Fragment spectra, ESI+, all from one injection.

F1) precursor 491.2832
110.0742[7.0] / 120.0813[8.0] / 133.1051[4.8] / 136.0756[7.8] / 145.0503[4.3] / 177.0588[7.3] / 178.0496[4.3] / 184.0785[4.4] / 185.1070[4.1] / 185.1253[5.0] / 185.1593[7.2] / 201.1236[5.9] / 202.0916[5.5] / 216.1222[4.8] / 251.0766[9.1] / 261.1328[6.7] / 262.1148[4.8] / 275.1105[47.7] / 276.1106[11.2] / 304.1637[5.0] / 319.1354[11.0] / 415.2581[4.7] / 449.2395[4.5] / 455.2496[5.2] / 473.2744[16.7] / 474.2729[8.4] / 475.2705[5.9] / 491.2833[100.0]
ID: Mass differences fit H2O to 473.2744. Small ions: 120.0813 C8H10N+. Commonly read as 120.0813 (phenylalanine immonium), though other structures fit. RT 3.4 min.

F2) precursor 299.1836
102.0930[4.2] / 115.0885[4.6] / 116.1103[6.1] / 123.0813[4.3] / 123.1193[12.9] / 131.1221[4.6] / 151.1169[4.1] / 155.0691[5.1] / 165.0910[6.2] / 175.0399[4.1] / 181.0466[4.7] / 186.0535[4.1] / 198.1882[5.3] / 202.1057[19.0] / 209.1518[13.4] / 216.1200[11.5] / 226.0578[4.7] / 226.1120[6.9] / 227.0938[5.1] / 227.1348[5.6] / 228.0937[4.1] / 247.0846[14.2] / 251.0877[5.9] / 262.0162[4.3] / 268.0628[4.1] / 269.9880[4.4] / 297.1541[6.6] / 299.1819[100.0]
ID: No confident match or formula. RT 3.6 min.

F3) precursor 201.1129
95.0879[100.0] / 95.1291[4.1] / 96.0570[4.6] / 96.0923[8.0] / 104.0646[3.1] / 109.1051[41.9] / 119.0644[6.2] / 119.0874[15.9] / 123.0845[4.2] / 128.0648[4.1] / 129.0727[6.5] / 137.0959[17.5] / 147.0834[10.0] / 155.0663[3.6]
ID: Best ion formula, uncertain: C10H17O4+. This scan alone may not settle the call. Much of the strong signal is not assigned to this ion. RT 3.6 min.

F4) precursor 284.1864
121.1035[3.3] / 123.1186[21.2] / 140.1447[3.2] / 143.0934[5.9] / 145.0511[28.7] = C6H9O4+ / 161.0956[4.7] / 170.0783[3.0] / 175.1160[3.9] / 192.1021[7.1] / 202.1080[100.0] = C9H16NO4+ loss of C6H10 / 203.1121[12.7] / 219.1389[5.7] = C14H19O2+ loss of CH7NO2 / 227.1354[8.6] / 228.1238[5.1] = C11H18NO4+ loss of C4H8 / 243.0852[3.5] / 245.1517[5.0] / 268.0591[28.4] / 269.0667[3.6] / 284.1850[5.8] = precursor
ID: Best ion formula, uncertain: C15H26NO4+. RT 3.7 min.

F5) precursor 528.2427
120.0839[9.5] / 135.1195[7.0] / 143.1206[7.7] / 145.1004[6.7] / 159.0942[8.9] / 177.0513[6.9] = C5H9N2O5+ / 177.0934[7.2] / 181.0390[7.4] / 184.1644[10.3] / 185.1707[8.8] / 186.1073[7.3] / 203.0791[7.9] / 206.0894[7.4] / 218.0416[7.2] = C6H8N3O6+ / 222.0861[20.8] = C8H13N3NaO3+ / 235.1162[8.9] = C9H16N4NaO2+ / 236.0521[7.3] = C6H10N3O7+ / 250.0781[6.9] / 261.0735[9.0] / 269.0279[6.8] = C10H6N4NaO4+ / 283.1884[6.8] / 313.1469[8.3] / 321.1512[21.6] = C21H21O3+ / 342.1333[8.5] / 345.1996[9.6] / 398.1688[12.4] / 498.2134[6.7] = C23H31N4NaO7+• / 528.2439[100.0] = precursor
ID: Ion C24H35N5NaO7+, likely [M+Na]+ of C24H35N5O7; structure open. Likely class: Carboxylic acids and derivatives. This scan alone may not settle the call. RT 3.7 min.

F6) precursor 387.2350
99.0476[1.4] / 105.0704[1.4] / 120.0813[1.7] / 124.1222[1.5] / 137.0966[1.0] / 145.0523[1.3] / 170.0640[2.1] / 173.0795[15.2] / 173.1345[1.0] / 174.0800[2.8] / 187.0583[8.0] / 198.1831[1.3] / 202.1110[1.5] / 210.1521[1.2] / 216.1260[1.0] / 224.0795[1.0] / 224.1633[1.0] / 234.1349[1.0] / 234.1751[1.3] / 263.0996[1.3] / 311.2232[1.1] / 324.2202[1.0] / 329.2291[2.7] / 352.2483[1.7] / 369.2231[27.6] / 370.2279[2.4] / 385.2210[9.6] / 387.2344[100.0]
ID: The ion is C18H36NaO7+. This scan alone may not settle the call. RT 3.7 min.

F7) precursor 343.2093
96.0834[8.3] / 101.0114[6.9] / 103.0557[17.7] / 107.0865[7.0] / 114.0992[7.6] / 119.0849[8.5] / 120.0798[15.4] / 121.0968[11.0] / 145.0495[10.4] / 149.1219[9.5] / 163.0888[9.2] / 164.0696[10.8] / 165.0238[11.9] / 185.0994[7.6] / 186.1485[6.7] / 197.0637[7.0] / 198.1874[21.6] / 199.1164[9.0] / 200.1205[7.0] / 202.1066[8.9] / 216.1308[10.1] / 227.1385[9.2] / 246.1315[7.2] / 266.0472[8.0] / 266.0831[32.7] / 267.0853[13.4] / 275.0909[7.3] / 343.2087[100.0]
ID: Small ions: 121.0968 C4H13N2O2+, 107.0865 C8H11+, 103.0557 C8H7+. RT 3.8 min.

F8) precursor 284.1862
102.0931[3.8] / 105.0732[3.7] / 123.1176[21.8] = C9H15+ / 124.1226[3.6] / 135.1176[3.4] / 145.0496[21.4] = C6H9O4+ / 163.1136[3.2] / 202.1071[100.0] = C9H16NO4+ loss of C6H10 / 203.1106[10.4] / 203.1406[3.5] / 204.1163[3.4] / 227.1408[6.9] / 228.1227[6.7] = C11H18NO4+ loss of C4H8 / 229.1191[5.9] / 243.1474[3.6] / 245.1512[9.5]
ID: The ion is C15H26NO4+. This scan alone may not settle the call. RT 3.8 min.

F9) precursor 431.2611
202.1074[2.3] / 217.1041[23.6] = C8H18NaO5+ / 218.1068[2.9] / 231.0843[12.3] = C8H16NaO6+ / 355.2499[2.9] / 373.2526[2.6] / 413.2496[76.1] = C20H38NaO7+ loss of H2O / 414.2541[16.1] / 415.2574[2.5] / 429.2464[4.0] / 431.2603[100.0] = precursor
ID: Ion C20H40NaO8+, likely [M+Na]+ of C20H40O8; structure open. This scan alone may not settle the call. RT 3.8 min.

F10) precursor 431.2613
217.1054[18.4] = C8H18NaO5+ / 218.1071[2.9] / 231.0844[5.3] = C8H16NaO6+ / 355.2471[2.0] / 413.2505[44.0] = C20H38NaO7+ loss of H2O / 414.2560[8.0] / 415.2545[2.3] / 429.2436[2.0] / 431.2612[100.0] = precursor
ID: Ion C20H40NaO8+, likely [M+Na]+ of C20H40O8; structure open. This scan alone may not settle the call. RT 3.8 min.

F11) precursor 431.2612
202.1075[1.0] / 217.1044[24.7] = C8H18NaO5+ / 218.1098[1.4] / 231.0857[3.1] / 355.2455[0.8] / 357.1908[1.0] = C16H30NaO7+ loss of C4H10O / 413.2506[16.2] = C20H38NaO7+ loss of H2O / 414.2526[4.1] / 429.2413[0.8] / 431.2604[100.0] = precursor
ID: Ion C20H40NaO8+, likely [M+Na]+ of C20H40O8; structure open. This scan alone may not settle the call. RT 3.8 min.

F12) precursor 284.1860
101.0255[4.2] / 105.0741[3.7] / 123.1178[29.6] = C9H15+ / 143.0941[4.0] / 145.0498[39.4] = C6H9O4+ / 156.1036[3.6] / 169.1018[4.4] = C13H13+ / 178.0497[4.0] / 184.0982[5.2] = C9H14NO3+ / 184.1339[6.8] = C10H18NO2+ / 202.1073[100.0] = C9H16NO4+ loss of C6H10 / 203.1142[9.9] / 207.0953[7.4] / 211.0804[4.4] / 215.1082[4.0] / 227.1405[11.1] / 228.1225[6.3] = C11H18NO4+ loss of C4H8 / 230.0952[4.3] / 243.0626[5.4] / 243.1520[3.7] / 245.1077[6.1] / 245.1464[7.8] / 250.1906[4.6] / 253.0795[5.5] / 256.0588[11.9] / 267.1848[3.7] / 282.2728[4.3] / 284.1885[6.6] = precursor
ID: Best ion formula, uncertain: C15H26NO4+. RT 3.9 min.

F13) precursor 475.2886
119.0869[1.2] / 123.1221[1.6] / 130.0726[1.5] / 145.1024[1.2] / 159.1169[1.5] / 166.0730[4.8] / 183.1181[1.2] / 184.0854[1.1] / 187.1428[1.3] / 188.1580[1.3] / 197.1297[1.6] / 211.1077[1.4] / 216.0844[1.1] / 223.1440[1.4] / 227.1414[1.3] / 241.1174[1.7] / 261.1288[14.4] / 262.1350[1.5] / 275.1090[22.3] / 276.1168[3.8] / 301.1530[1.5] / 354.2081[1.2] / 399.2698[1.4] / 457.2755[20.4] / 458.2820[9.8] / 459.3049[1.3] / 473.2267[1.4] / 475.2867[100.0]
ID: Small ions: 159.1169 C12H15+, 145.1024 C11H13+, 119.0869 C9H11+. RT 3.9 min.

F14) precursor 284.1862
95.0880[3.4] / 99.0446[3.0] / 102.0946[5.6] / 123.1188[24.0] / 124.1160[3.0] / 132.9630[3.2] / 143.0971[4.2] / 145.0519[30.2] = C9H7NO+• / 173.0962[3.1] / 186.1030[5.0] / 201.0430[3.1] / 202.1085[100.0] = C9H16NO4+ loss of C6H10 / 203.1130[6.1] / 204.1153[3.9] / 213.1229[4.3] / 227.1428[11.9] / 228.1160[3.3] / 229.1180[3.2] / 238.1387[3.2] / 239.0925[3.2] / 245.1517[7.7] / 259.0483[3.6] / 271.1689[3.2] / 284.1839[8.1] = precursor
ID: Best ion formula, uncertain: C15H26NO4+. This scan alone may not settle the call. RT 3.9 min.

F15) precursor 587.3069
116.0729[5.8] / 178.0515[4.6] = C9H8NO3+ / 213.1236[100.0] = C10H17N2O3+ / 214.1265[14.0] / 234.1132[84.6] = C13H16NO3+ / 235.1149[13.0] / 262.1083[31.3] = C14H16NO4+ / 263.1114[4.0] / 558.0134[3.4]
ID: Ion C30H43N4O8+, likely [M+H]+ of C30H42N4O8; structure open. Another ion of the same compound would help confirm this. RT 4.0 min.

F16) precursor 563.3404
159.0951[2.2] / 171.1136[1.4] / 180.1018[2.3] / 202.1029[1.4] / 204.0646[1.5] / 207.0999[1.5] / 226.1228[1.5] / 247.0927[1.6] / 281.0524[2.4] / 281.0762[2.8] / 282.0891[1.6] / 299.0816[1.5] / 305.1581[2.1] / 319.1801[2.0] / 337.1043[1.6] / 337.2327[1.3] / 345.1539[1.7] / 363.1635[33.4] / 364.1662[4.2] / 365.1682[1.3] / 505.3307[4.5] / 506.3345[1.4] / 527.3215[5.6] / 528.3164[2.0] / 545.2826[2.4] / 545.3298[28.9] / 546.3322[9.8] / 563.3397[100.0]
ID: Mass differences fit H2O to 545.3298, 2 H2O to 527.3215. RT 4.1 min.

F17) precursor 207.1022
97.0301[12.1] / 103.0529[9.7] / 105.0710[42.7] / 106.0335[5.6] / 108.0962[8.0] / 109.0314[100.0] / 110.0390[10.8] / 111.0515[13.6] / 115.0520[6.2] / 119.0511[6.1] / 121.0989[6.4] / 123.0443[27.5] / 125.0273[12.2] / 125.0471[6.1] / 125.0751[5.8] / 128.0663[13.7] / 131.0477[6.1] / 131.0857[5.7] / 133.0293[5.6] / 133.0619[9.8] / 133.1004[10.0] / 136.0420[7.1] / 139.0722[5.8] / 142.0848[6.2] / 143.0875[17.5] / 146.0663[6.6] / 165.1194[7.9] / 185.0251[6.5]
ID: Best ion formula, uncertain: C12H15O3+. Much of the strong signal is not assigned to this ion. RT 4.1 min.

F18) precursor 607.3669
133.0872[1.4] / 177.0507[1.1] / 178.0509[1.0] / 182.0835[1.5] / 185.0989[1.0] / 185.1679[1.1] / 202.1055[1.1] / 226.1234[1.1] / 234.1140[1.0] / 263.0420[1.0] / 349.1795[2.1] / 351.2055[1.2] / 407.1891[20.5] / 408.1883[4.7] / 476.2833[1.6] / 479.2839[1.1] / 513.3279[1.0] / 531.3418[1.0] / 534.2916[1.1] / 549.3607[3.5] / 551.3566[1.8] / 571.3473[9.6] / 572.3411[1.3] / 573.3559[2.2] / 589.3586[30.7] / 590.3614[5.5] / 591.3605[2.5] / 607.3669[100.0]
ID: Mass differences fit H2O to 589.3586, 2 H2O to 571.3473. RT 4.1 min.

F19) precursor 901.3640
145.0353[3.0] / 147.0732[1.9] / 156.0820[2.0] = C11H10N+ / 177.0540[4.1] / 186.0758[2.0] = C8H12NO4+ / 203.1102[2.3] / 220.0821[3.9] = C8H14NO6+ / 277.1103[2.5] = C16H13N4O+ / 280.1566[2.7] = C15H22NO4+ / 300.0319[2.1] / 304.1254[1.9] = C9H22NO10+ / 324.0843[1.9] / 325.1067[2.0] / 343.1336[2.0] / 389.2251[1.9] / 396.1398[1.9] / 455.2801[2.7] / 464.2578[2.4] / 469.3111[2.2] / 479.1412[1.9] / 511.2656[2.3] / 580.2953[2.3] / 585.7767[2.4] / 631.1793[2.1] / 643.9669[1.9] / 653.7070[3.0] / 899.3597[5.9] / 901.3648[100.0] = precursor
ID: Best ion formula, uncertain: C48H54N4NaO12+. Another ion of the same compound would help confirm this. RT 4.1 min.

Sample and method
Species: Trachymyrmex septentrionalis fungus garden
Instrument: maXis
Method: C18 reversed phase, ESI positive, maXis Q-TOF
Extract: dichloromethane:methanol 2:1
Material: fungus garden
Project: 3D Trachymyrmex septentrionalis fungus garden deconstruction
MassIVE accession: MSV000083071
